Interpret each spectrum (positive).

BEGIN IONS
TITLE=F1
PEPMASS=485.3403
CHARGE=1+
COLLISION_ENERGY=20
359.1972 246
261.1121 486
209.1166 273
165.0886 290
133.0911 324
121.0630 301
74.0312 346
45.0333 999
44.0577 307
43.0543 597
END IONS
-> Small ions: 45.0333 C2H5O+, 43.0543 C3H7+. Formula: undetermined. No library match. RT = 1270 s

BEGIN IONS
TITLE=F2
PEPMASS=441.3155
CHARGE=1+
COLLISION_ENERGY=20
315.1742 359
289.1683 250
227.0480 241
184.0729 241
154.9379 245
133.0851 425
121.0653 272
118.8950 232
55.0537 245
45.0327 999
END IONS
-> Small ions: 55.0537 C4H7+, 45.0327 C2H5O+. Formula: undetermined. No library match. RT = 1270 s

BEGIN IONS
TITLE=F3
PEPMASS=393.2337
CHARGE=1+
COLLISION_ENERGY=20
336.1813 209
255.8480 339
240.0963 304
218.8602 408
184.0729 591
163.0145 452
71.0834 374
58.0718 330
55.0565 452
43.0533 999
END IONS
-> Small ions: 71.0834 C5H11+, 43.0533 C3H7+. Formula: undetermined. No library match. RT = 1271 s

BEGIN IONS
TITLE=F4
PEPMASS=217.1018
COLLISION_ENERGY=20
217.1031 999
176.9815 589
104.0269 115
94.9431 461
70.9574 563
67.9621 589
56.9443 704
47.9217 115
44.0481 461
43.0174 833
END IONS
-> Reads as inorganic or metal-containing ion. A better scan would help confirm this. RT = 1273 s

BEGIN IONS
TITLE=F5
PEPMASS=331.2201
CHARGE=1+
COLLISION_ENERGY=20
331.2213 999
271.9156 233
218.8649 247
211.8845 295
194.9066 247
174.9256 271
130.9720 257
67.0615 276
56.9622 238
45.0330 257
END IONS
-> Small ions: 45.0330 C2H5O+. Formula: undetermined. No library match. RT = 1274 s

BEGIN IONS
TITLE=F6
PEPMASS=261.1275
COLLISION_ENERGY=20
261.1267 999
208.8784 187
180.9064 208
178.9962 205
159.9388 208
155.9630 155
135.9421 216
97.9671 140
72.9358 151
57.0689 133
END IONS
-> Composition C10H22NaO6+; not identified further. Another ion of the same compound would help confirm this. Much of the strong signal is not assigned to this ion. RT = 1276 s

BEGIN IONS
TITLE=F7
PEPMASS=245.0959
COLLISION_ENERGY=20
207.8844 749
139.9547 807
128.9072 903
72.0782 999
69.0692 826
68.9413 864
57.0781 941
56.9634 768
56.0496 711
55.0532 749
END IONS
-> Small ions: 69.0692 C5H9+, 56.0496 C3H6N+, 55.0532 C4H7+. Formula: undetermined. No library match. The spectrum may be mixed. RT = 1277 s

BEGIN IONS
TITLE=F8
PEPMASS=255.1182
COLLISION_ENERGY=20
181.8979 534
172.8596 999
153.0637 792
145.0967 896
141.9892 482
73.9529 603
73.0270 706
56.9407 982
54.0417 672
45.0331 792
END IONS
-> Small ions: 73.0270 C3H5O2+, 45.0331 C2H5O+. Formula: undetermined. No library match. RT = 1277 s

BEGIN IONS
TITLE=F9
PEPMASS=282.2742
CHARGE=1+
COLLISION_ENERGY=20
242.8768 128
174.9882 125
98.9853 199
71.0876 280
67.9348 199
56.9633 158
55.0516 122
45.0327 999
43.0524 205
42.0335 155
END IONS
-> Best ion formula, uncertain: C18H36NO+. A better scan would help confirm this. RT = 1279 s

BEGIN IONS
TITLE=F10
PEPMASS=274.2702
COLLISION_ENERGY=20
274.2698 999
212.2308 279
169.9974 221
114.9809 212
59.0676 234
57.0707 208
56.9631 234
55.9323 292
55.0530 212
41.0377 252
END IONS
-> Best ion formula, uncertain: C16H36NO2+. A better scan would help confirm this. The spectrum may be mixed. RT = 1280 s

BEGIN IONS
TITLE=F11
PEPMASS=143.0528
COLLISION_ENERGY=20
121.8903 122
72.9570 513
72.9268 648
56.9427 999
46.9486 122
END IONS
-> Best ion formula, uncertain: C2H8N4NaO2+. Another ion of the same compound would help confirm this. Much of the strong signal is not assigned to this ion. RT = 1280 s

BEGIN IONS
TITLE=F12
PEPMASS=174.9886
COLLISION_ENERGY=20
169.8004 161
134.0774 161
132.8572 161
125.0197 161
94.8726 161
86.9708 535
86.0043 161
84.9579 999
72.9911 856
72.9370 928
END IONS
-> Reads as inorganic or metal-containing ion. RT = 1280 s

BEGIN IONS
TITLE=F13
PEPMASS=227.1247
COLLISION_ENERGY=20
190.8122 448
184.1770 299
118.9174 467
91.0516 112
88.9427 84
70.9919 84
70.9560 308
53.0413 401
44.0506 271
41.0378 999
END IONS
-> Best ion formula, uncertain: C12H19O4+. A better scan would help confirm this. Much of the strong signal is not assigned to this ion. RT = 1280 s

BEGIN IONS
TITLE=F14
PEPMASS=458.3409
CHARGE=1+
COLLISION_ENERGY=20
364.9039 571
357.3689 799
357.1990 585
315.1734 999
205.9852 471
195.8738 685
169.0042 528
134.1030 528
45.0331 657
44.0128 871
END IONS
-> Small ions: 45.0331 C2H5O+. Formula: undetermined. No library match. RT = 1281 s

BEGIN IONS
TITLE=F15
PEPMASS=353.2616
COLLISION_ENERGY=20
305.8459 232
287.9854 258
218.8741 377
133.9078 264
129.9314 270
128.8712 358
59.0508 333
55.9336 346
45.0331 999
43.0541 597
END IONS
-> Small ions: 45.0331 C2H5O+, 43.0541 C3H7+. Formula: undetermined. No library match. The spectrum may be mixed. RT = 1281 s

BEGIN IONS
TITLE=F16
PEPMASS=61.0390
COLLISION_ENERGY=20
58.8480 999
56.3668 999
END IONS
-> Best ion formula, uncertain: CH5N2O+. A better scan would help confirm this. Much of the strong signal is not assigned to this ion. RT = 1284 s

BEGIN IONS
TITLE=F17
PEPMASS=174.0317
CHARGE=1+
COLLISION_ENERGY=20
158.9982 143
149.0974 143
148.9885 650
72.9856 999
60.9892 143
56.0485 936 C3H6N+
55.0542 571 C4H7+
52.9006 143
44.0493 729 C2H6N+
END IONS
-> Tentatively Tiazotic acid, Cc1nc(SCC(=O)O)n[nH]1 (C5H7N3O2S, [M+H]+). A better scan would help confirm this. RT = 1284 s.
Candidates for C5H7N3O2S [M+H]+, with the chance of each: 55% Tiazotic acid, Cc1nc(SCC(=O)O)n[nH]1; 45% none of these

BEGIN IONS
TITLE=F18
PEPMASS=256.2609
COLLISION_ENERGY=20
237.2196 198
159.0170 692
154.9691 505
121.0034 99
72.9360 505
62.0048 99
57.0678 472 C4H9+
53.9381 318
45.0333 999 C2H5O+
43.0527 999 C3H7+
END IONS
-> Best ion formula, uncertain: C16H34NO+. Another ion of the same compound would help confirm this. RT = 1286 s

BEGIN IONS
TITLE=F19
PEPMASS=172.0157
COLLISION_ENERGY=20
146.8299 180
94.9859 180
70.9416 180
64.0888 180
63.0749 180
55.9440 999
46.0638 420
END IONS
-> Reads as inorganic or metal-containing ion. RT = 1286 s

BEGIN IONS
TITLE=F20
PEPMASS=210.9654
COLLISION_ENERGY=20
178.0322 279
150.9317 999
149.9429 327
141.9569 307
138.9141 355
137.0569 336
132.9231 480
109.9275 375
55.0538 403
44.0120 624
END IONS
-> Formula: undetermined. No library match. RT = 1287 s

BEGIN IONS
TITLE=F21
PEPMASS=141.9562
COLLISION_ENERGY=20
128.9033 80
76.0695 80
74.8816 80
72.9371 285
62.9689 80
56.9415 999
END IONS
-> Reads as inorganic or metal-containing ion. RT = 1289 s

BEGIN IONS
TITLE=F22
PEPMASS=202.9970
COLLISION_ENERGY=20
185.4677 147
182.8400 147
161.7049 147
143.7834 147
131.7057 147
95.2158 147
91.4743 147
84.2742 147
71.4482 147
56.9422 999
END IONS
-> Reads as inorganic or metal-containing ion. A better scan would help confirm this. RT = 1290 s

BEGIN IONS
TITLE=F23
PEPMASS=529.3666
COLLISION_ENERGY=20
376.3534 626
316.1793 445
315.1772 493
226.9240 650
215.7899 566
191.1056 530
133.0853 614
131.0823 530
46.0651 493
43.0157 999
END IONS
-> Small ions: 46.0651 C2H8N+, 43.0157 C2H3O+. Formula: undetermined. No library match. RT = 1291 s

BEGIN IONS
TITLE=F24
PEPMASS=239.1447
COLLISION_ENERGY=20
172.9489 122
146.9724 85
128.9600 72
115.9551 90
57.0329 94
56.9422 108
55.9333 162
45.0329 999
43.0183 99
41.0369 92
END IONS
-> Small ions: 57.0329 C3H5O+, 45.0329 C2H5O+, 43.0183 C2H3O+, 41.0369 C3H5+. Candidate ion formulas, none certain: C14H23OS+ 0.10. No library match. RT = 1292 s

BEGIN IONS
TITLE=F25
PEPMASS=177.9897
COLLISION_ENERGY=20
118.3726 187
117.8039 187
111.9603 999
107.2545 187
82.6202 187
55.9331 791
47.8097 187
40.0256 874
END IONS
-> Reads as inorganic or metal-containing ion. A better scan would help confirm this. RT = 1292 s

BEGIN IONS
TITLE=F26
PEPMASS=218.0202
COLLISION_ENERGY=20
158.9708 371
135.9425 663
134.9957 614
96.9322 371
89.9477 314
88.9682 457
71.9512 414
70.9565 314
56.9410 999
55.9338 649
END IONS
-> Reads as inorganic or metal-containing ion. RT = 1294 s

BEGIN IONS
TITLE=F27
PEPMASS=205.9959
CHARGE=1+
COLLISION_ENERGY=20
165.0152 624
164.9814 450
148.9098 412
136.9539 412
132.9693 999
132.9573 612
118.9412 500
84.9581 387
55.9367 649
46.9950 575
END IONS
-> Reads as inorganic or metal-containing ion. RT = 1294 s

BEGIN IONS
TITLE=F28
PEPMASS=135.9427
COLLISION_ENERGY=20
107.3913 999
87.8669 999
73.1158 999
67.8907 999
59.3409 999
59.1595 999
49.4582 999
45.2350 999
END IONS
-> Reads as inorganic or metal-containing ion. A better scan would help confirm this. RT = 1295 s

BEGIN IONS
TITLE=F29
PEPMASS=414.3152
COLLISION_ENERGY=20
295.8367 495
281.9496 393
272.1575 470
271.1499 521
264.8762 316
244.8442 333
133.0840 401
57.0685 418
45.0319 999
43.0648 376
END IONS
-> Best ion formula, uncertain: C23H44NO5+. A better scan would help confirm this. Much of the strong signal is not assigned to this ion. RT = 1295 s

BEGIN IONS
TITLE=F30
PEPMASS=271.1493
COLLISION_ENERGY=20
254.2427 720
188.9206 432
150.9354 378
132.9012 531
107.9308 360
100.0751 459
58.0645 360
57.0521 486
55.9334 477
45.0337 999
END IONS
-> Small ions: 58.0645 C3H8N+, 45.0337 C2H5O+. Formula: undetermined. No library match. RT = 1300 s

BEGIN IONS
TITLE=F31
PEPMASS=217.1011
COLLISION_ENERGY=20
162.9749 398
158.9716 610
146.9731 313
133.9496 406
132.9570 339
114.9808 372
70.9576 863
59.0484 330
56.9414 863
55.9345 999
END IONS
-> Reads as inorganic or metal-containing ion. A better scan would help confirm this. RT = 1302 s

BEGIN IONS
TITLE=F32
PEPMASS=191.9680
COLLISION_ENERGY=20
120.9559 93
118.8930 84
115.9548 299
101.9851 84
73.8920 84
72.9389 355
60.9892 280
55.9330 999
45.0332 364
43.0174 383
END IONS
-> Reads as inorganic or metal-containing ion. RT = 1304 s

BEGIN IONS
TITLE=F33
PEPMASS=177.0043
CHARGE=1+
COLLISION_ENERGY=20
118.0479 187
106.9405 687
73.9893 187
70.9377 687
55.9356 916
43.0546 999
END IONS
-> Formula: undetermined. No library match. RT = 1305 s

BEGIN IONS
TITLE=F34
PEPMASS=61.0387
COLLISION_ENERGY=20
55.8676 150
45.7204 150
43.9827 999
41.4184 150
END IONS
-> Composition CH5N2O+; not identified further. A better scan would help confirm this. Much of the strong signal is not assigned to this ion. RT = 1305 s

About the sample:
Source: Homo sapiens
MS platform: Bruker TIMS tof MS
Material: urine
Extract: FASP filtrate
This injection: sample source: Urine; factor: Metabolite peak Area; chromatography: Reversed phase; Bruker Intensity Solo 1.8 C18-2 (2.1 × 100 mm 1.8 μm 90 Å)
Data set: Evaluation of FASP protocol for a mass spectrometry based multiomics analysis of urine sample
